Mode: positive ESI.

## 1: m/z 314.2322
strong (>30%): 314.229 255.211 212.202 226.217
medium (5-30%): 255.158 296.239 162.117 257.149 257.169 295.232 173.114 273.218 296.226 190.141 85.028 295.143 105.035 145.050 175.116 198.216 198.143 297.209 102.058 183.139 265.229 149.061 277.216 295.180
Tentative composition C17H32NO4+. RT 4.2 min.

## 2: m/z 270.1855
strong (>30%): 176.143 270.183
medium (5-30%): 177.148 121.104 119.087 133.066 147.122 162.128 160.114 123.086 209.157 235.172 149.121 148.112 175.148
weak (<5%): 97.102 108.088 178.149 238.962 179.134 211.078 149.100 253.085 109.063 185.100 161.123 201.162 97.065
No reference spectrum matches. Tentative formulas, best first: C18H24NO+ (score 0.71, explains 46%). Top candidate: [M+H]+ of C18H23NO. Assuming C18H24NO+: main product ions: 176.143 C12H18N+, 175.148 C13H19+, 162.128 C11H16N+, 148.112 C10H14N+, 133.066 C9H9O+, 119.087 C9H11+, 97.102 C7H13+. RT 4.3 min.

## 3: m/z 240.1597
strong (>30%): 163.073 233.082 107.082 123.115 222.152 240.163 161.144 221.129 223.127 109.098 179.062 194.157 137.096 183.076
Tentative composition C13H22NO3+. RT 4.3 min.

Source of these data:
Source: Homo sapiens
Mass spectrometer: maXis
Study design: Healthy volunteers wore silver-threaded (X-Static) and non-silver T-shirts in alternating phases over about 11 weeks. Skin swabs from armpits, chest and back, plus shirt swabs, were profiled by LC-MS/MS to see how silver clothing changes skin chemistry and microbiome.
Sample metadata: material: skin swab, armpit; time: Week 10; method: reverse phase C18, positive ESI, Maxis Impact II; clinical group: healthy
Title: Lululemon clothes study
Tags: clothes, beauty
